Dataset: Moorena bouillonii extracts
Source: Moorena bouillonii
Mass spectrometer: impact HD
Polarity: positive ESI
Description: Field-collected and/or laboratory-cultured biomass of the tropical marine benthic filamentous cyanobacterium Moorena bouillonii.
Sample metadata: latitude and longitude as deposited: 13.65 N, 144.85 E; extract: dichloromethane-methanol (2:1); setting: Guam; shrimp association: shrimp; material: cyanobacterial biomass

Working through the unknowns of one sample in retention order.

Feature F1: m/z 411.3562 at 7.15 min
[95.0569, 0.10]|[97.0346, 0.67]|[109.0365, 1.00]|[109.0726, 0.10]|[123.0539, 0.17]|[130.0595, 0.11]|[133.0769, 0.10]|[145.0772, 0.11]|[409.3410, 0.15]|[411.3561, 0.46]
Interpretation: Formula: undetermined. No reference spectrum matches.

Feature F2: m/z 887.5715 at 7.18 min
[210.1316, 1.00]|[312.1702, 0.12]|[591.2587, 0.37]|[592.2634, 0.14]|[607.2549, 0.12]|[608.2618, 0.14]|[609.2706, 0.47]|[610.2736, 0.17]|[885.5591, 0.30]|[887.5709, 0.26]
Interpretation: Tentative composition C55H75N4O6+.
Peak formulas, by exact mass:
m/z 887.5709 C55H75N4O6+ (precursor)
m/z 609.2706 C35H37N4O6+
m/z 608.2618 C35H36N4O6+•
m/z 607.2549 C35H35N4O6+
m/z 591.2587 C35H35N4O5+
m/z 312.1702 C18H22N3O2+

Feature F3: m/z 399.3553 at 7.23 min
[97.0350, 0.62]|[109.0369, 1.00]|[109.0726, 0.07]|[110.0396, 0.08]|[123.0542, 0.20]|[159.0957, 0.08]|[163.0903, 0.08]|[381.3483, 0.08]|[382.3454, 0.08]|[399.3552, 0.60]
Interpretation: Formula: undetermined. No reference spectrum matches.

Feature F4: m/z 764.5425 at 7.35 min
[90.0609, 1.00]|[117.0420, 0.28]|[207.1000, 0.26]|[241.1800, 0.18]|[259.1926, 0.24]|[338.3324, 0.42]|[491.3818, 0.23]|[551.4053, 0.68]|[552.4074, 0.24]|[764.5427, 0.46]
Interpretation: Formula: undetermined. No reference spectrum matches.

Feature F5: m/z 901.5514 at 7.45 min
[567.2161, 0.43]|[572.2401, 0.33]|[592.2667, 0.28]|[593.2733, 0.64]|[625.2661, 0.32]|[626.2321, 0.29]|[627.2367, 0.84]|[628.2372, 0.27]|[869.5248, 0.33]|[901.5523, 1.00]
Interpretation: Tentative composition C55H73N4O7+. The call may need more than this one scan.

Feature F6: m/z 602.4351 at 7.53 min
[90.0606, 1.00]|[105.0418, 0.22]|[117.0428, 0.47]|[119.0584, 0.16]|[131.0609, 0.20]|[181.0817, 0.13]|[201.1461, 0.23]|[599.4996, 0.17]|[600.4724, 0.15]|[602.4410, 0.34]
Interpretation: Small ions: 131.0609 C8H7N2+. Formula: undetermined. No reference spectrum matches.

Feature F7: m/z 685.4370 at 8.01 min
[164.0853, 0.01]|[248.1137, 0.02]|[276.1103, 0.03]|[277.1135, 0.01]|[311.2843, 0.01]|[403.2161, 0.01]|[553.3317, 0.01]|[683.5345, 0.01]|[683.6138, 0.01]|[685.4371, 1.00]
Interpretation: Tentative composition C42H63NaO4P+. This ion alone may not settle the call.

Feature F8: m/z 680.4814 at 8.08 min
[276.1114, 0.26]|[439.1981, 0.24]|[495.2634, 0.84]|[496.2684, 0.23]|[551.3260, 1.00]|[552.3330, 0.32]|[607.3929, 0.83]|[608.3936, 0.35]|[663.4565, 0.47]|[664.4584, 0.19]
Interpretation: Tentative composition C42H67NO4P+.

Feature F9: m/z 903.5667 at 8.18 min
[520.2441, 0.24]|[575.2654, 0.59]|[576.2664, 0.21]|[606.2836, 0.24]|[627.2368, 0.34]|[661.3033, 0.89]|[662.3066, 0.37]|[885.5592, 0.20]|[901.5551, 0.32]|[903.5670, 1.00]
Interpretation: Tentative composition C55H75N4O7+. The call may need more than this one scan.
Peak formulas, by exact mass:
m/z 903.5670 C55H75N4O7+ (precursor)
m/z 661.3033 C39H41N4O6+
m/z 575.2654 C35H35N4O4+
m/z 520.2441 C29H34N3O6+

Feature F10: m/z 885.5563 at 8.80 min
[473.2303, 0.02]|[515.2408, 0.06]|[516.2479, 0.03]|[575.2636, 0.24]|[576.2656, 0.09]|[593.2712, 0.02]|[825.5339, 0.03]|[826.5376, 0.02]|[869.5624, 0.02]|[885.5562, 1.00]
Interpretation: Tentative composition C55H73N4O6+. The call may need more than this one scan.
Peak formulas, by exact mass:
m/z 885.5562 C55H73N4O6+ (precursor)
m/z 825.5339 C53H69N4O4+
m/z 575.2636 C35H35N4O4+
m/z 516.2479 C30H34N3O5+

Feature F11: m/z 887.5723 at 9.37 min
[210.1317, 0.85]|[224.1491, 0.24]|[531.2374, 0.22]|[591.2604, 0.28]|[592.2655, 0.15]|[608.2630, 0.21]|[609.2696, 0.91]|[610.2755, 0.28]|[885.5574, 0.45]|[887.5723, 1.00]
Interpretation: Tentative composition C55H75N4O6+.
Peak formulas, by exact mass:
m/z 887.5723 C55H75N4O6+ (precursor)
m/z 609.2696 C35H37N4O6+
m/z 608.2630 C35H36N4O6+•
m/z 591.2604 C35H35N4O5+
m/z 531.2374 C33H31N4O3+
m/z 224.1491 C9H22NO5+

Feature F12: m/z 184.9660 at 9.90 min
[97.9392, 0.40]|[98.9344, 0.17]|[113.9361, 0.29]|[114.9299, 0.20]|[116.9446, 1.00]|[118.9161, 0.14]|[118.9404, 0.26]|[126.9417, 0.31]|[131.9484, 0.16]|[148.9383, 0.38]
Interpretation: Likely inorganic or metal-containing ion.

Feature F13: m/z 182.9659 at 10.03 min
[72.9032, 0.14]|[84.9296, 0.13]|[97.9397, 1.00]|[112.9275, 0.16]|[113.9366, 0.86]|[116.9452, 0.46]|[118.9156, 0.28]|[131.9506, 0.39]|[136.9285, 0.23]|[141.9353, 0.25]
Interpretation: Likely inorganic or metal-containing ion.
